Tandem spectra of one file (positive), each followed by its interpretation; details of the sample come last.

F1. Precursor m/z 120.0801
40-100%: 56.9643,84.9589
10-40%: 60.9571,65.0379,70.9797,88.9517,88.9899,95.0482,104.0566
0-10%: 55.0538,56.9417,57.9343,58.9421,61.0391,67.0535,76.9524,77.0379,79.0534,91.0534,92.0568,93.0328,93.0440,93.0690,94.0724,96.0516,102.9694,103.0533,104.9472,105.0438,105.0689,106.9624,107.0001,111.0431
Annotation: Ion formula C8H10N+; adduct and structure open. A better scan would help confirm this. Much of the strong signal is not assigned to this ion. tR 6.4 min.

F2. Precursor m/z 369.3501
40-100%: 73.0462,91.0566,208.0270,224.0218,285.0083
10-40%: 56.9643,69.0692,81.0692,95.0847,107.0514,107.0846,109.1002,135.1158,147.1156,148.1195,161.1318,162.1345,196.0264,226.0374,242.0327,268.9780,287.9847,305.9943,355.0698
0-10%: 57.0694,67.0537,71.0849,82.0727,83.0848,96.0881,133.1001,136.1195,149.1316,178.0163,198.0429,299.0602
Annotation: Ion formula C27H45+; adduct and structure open. A better scan would help confirm this. Much of the strong signal is not assigned to this ion. tR 6.4 min.

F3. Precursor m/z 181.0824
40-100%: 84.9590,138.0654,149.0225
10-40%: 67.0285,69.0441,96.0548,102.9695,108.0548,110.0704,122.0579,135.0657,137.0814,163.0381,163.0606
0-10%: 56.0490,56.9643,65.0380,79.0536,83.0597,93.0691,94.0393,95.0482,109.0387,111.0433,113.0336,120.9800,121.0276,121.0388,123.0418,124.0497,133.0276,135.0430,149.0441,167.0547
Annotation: Ion formula probably C8H14NaO3+. The call may need more than this one scan. tR 6.4 min.

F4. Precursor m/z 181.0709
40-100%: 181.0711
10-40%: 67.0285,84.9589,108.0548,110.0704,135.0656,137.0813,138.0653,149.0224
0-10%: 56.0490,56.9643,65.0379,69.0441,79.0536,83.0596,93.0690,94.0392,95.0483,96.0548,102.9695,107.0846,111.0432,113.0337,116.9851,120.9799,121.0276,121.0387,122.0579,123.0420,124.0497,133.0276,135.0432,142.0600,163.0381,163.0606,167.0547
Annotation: Tentatively Theobromine, Cn1cnc2c1c(=O)[nH]c(=O)n2C (C7H8N4O2, [M+H]+). Confidence 0.55. tR 6.4 min.
Peak assignments: 181.0711 C7H9N4O2+ precursor | 167.0547 C6H7N4O2+ (CH2 lost) | 163.0606 C7H7N4O+ (H2O lost) | 138.0653 C6H8N3O+ (HNCO lost) | 137.0813 C6H9N4+ (CO2 lost) | 135.0656 C6H7N4+ (CH2O2 lost) | 124.0497 C5H6N3O+ (C2H3NO lost) | 122.0579 C5H6N4+• | 110.0704 C5H8N3+ (C2HNO2 lost) | 108.0548 C5H6N3+ (C2H3NO2 lost) | 96.0548 C4H6N3+ (C3H3NO2 lost) | 83.0596 C4H7N2+ (C3H2N2O2 lost) | 69.0441 C3H5N2+ | 67.0285 C3H3N2+ | 65.0379 C5H5+
Possible structures for C7H8N4O2 [M+H]+ (probability): Theobromine, Cn1cnc2c1c(=O)[nH]c(=O)n2C, p=55% | 3,7-dimethyl-9H-purine-6,8-dione, Cn1cnc(=O)c2c1[nH]c(=O)n2C, p=8% | 1,7-dimethyl-9H-purine-6,8-dione, Cn1cnc2[nH]c(=O)n(C)c2c1=O, p=4% | none of these, p=33%

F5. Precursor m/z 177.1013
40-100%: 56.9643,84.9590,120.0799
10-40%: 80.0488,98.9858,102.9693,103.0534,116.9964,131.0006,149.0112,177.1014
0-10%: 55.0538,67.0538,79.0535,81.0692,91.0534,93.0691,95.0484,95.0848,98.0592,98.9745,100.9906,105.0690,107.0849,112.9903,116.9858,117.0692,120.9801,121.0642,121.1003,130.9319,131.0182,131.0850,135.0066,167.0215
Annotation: Ion formula probably C10H13N2O+. May be an in-source fragment. Much of the strong signal is not assigned to this ion. tR 6.4 min.

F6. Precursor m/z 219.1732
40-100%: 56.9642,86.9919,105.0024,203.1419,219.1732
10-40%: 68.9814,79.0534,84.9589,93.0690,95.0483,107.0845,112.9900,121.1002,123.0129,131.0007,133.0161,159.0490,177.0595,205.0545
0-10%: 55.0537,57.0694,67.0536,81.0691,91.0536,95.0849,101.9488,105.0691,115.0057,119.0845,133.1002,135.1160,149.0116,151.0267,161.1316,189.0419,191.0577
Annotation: Ion formula probably C15H23O+. Much of the strong signal is not assigned to this ion. tR 6.4 min.

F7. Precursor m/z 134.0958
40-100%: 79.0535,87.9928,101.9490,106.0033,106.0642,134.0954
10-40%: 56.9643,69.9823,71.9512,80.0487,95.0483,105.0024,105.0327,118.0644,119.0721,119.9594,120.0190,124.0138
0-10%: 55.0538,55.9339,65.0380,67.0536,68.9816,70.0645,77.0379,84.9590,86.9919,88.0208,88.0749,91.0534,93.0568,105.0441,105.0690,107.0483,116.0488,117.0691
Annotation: Ion formula C9H12N+; adduct and structure open. tR 6.4 min.

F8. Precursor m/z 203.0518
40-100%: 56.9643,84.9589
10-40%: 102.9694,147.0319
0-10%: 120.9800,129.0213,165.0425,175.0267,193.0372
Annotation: Probably not a sample metabolite as such: calcium adduct ion, CaC6H15N2OS+. Confidence 0.61. tR 6.4 min.

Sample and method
Organism or sample type: Homo sapiens
MS platform: Orbitrap Fusion Lumos
This injection: material: plasma (NIST RM 8231 suite); method: C18 HSS T3, positive mode; extract: cold ethanol protein precipitation; group: suite 2 material A
Project: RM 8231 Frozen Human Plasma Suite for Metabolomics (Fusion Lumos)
